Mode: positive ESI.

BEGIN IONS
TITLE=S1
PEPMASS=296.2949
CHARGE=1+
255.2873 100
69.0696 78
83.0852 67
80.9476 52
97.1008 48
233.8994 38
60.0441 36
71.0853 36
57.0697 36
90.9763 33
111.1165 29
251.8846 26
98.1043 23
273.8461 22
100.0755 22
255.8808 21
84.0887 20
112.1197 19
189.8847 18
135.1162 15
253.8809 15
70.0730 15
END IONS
Likely formula C19H37NO ([M+H]+, ion C19H38NO+). Much of the strong signal is not assigned to this ion. Observed at 8.9 min.

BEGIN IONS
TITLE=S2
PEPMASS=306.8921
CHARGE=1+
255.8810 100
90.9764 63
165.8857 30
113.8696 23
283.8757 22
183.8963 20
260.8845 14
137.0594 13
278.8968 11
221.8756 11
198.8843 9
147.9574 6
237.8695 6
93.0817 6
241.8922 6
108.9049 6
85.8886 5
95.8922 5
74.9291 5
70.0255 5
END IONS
Reads as inorganic or metal-containing ion. Observed at 8.6 min.

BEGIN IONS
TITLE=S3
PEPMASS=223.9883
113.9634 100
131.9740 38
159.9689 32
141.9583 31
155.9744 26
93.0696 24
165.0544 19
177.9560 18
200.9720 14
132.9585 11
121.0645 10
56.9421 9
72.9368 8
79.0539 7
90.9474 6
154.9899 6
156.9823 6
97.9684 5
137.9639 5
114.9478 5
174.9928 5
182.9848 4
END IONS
Reads as inorganic or metal-containing ion. Observed at 8.9 min.

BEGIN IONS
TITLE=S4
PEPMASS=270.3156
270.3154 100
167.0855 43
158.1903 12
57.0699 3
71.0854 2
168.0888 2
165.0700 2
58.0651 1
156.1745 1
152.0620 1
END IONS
Tentative composition C18H40N+. Observed at 8.5 min.

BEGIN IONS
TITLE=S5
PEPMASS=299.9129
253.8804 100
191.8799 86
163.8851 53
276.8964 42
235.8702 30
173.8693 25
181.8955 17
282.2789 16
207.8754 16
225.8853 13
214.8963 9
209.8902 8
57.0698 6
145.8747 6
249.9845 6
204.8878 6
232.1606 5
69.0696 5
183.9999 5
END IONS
Reads as inorganic or metal-containing ion. Observed at 8.7 min.

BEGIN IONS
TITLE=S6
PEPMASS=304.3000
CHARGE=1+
304.2994 100 C21H38N+ precursor
91.0540 50 C7H7+
212.2370 28 C14H30N+
58.0650 13 C3H8N+
226.8932 8
208.8828 7
90.9764 4
280.8673 3
182.1173 3
253.8806 2
113.0597 2
180.8875 1
258.8884 1
END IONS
[M]+ of C21H38N: Benzododecinium, CCCCCCCCCCCC[N+](C)(C)Cc1ccccc1, or an isomer much like it. Class: Benzene and substituted derivatives. A better scan would help confirm this. Observed at 8.7 min.
Possible structures for C21H38N [M]+ (probability): Benzododecinium, CCCCCCCCCCCC[N+](C)(C)Cc1ccccc1: 0.92; none of these: 0.08

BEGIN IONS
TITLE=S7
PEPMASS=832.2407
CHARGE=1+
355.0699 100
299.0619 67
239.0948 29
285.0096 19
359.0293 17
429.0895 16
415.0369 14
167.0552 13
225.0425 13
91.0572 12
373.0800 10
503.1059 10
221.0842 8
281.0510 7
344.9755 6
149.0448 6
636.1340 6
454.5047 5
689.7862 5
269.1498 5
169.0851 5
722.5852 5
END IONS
Reads as siloxane background ion. Observed at 8.9 min.

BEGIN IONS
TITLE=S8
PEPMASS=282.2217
282.2216 100 C20H28N+ precursor
240.2684 97
83.0853 60 C6H11+
69.0697 56 C5H9+
97.1010 42 C7H13+
60.0443 31
231.8995 27
208.8835 26
57.0698 26 C4H9+
111.1167 25 C8H15+
71.0854 20 C5H11+
236.8785 16
259.8943 13
134.0964 13 C9H12N+
85.1010 13 C6H13+
241.8836 9
125.1324 9 C9H17+
213.8888 7
218.8680 6
72.0806 5 C4H10N+
139.1482 5 C10H19+
192.8883 4
END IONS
Tentative composition C20H28N+. The call may need more than this one scan. Observed at 8.7 min.
Possible structures for C20H27N [M+H]+ (probability): DBDPA, CC(C)(C)c1ccc(Nc2ccc(C(C)(C)C)cc2)cc1: 0.07; N-phenyl-4-(2,4,4-trimethylpentan-2-yl)aniline, CC(C)(C)CC(C)(C)c1ccc(Nc2ccccc2)cc1: 0.04; none of these: 0.89

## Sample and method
Mass spectrometer: Orbitrap Fusion Lumos
Study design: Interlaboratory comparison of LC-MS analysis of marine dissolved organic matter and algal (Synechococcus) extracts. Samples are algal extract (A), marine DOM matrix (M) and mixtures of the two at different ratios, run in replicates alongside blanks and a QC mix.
Sample: run type: blank; method: positive mode, MS2, Orbitrap Fusion Lumos
Title: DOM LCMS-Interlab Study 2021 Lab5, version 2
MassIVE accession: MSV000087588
